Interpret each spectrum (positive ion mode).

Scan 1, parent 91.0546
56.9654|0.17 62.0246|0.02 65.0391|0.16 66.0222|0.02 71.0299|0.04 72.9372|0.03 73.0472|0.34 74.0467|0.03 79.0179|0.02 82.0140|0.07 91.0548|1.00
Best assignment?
Reads as siloxane background ion. Confidence 0.95. The spectrum may be mixed. tR 208 s. Collision energy 40.

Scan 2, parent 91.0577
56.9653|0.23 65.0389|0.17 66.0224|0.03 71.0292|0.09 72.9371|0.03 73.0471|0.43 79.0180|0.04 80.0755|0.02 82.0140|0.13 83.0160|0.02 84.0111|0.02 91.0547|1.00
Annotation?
Mass differences fit H2O to 73.0471. The spectrum may be mixed. tR 208 s. Collision energy 40.

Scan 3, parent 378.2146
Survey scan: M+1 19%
70.0657|0.15 [C4H8N+] 84.0446|0.04 [C4H6NO+] 86.0965|0.04 [C5H12N+] 110.0716|0.04 [C5H8N3+] 120.0803|0.07 [C8H10N+] 201.1203|0.03 303.0425|0.04 359.9427|0.03 378.2158|1.00 [C18H33KN3O3+ precursor]
What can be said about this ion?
[M+K]+ of C18H33N3O3, probably O=C1CCCCCNC(=O)CCCCCNC(=O)CCCCCN1. This ion alone may not settle the call. Confidence 0.70. tR 210 s. Collision energy 40.

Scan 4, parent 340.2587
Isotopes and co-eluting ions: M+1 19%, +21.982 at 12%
69.0703|0.15 [C5H9+] 79.0546|0.05 [C6H7+] 96.0809|0.41 [C6H10N+] 97.0648|0.02 97.0842|0.02 113.1073|0.18 [C6H13N2+] 114.0913|0.49 [C6H12NO+] 115.0753|0.01 115.0945|0.02 208.1799|0.01 209.1642|0.45 [C12H21N2O+] 210.1690|0.04 226.1905|0.05 227.1745|0.18 228.1587|0.03 [C12H22NO3+] 322.2478|0.54 323.2505|0.09 340.2584|1.00 [C18H34N3O3+ precursor]
Best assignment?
Ion formula C18H34N3O3+; adduct and structure open. Confidence 0.99. tR 210 s. Collision energy 40.

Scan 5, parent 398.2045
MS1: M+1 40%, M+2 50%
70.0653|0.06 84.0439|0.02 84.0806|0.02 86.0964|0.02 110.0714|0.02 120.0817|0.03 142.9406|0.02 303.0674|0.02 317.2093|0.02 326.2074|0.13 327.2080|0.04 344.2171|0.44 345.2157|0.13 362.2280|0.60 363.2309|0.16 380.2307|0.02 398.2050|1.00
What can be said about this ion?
Mass differences fit HCl to 362.2280. Fragments with one fitting formula: 70.0653 C4H8N+. tR 210 s. Collision energy 40.

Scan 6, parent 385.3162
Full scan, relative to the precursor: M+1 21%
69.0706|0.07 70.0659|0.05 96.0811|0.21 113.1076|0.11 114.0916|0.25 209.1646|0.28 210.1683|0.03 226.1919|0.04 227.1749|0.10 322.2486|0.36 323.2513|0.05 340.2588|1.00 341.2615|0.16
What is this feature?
Mass differences fit C2H7N to 340.2588. Tentative formulas, best first: C20H41N4O3+ (74% of fragment height). The first would be C20H40N4O3 as [M+H]+. If C20H41N4O3+: peaks explained: 340.2588 C18H34N3O3+, 322.2486 C18H32N3O2+, 227.1749 C12H23N2O2+, 209.1646 C12H21N2O+, 114.0916 C6H12NO+, 113.1076 C6H13N2+, 96.0811 C6H10N+, 70.0659 C4H8N+, 69.0706 C5H9+. tR 211 s. Collision energy 40.

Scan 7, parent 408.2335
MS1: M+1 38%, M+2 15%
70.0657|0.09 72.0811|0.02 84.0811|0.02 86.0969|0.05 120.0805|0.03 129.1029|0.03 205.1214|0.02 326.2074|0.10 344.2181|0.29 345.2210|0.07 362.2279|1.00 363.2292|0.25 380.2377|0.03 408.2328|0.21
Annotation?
Mass differences fit CH2O2 + H2O to 344.2181. Fragments with one fitting formula: 86.0969 C5H12N+, 70.0657 C4H8N+. Tentative formulas, best first: C17H34N3O8+ (74% of fragment height). tR 211 s. Collision energy 40.

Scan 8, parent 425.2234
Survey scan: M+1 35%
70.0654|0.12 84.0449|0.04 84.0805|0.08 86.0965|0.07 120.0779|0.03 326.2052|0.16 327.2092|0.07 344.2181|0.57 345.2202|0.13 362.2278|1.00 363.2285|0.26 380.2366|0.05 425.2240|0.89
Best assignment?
Fragments with one fitting formula: 86.0965 C5H12N+, 84.0805 C5H10N+, 70.0654 C4H8N+. Tentative formulas, best first: C16H33N4O9+ (71% of fragment height). tR 212 s. Collision energy 40.

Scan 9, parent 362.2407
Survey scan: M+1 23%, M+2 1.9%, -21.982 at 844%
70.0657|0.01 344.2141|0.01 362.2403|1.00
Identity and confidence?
Ion formula C18H33N3NaO3+; adduct and structure open. This ion alone may not settle the call. tR 214 s. Collision energy 40.

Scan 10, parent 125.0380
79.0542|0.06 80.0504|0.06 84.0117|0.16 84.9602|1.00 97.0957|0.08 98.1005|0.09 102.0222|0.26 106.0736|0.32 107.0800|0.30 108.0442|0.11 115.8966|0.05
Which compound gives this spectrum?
No annotation. The spectrum may be mixed. tR 214 s. Collision energy 40.

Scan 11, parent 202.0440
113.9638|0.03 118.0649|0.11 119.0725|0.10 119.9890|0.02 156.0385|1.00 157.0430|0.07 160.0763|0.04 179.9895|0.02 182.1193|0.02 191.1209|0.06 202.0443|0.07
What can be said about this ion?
Ion formula C9H11ClNO2+; adduct and structure open. The selected precursor is its M+2 isotope peak. tR 215 s. Collision energy 40.

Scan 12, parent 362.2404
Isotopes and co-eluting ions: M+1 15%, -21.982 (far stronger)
70.0653|0.01 [C4H8N+] 344.2134|0.01 362.2404|1.00 [C18H33N3NaO3+ precursor]
Identity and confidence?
[M+Na]+ of C18H33N3O3, probably O=C1CCCCCNC(=O)CCCCCNC(=O)CCCCCN1. This ion alone may not settle the call. Confidence 0.70. tR 217 s. Collision energy 40.

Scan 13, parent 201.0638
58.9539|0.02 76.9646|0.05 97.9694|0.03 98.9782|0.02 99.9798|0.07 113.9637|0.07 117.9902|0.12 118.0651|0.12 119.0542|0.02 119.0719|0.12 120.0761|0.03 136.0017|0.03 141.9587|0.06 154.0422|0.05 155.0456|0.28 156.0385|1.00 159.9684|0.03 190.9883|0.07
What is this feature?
Fragments with one fitting formula: 155.0456 C6H7N2O3+, 118.0651 C8H8N+. tR 218 s. Collision energy 40.

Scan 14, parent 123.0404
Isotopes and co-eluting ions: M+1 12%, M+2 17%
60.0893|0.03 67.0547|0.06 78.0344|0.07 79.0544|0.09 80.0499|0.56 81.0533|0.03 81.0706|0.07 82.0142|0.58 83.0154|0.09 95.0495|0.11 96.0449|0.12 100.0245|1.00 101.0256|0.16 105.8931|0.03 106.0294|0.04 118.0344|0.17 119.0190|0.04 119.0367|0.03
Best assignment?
Likely magnesium adduct ion: MgC4H7N2O+. Confidence 0.75. tR 218 s. Collision energy 40.

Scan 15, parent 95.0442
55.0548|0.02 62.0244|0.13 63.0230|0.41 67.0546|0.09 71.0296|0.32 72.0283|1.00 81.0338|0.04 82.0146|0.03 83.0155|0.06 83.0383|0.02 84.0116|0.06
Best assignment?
No confident match or formula. The spectrum may be mixed. tR 218 s. Collision energy 40.

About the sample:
Organism: Homo sapiens
Mass spectrometer: Thermo Q Exactive HF-X Orbitrap
Material: gastric cancer cells
Method: positive ion mode
Genotype: ESRP1 knockdown (shRNA)
Strain: SNU-668 Erastin-resistant
This injection: sample source: siESRP1_1
Dataset: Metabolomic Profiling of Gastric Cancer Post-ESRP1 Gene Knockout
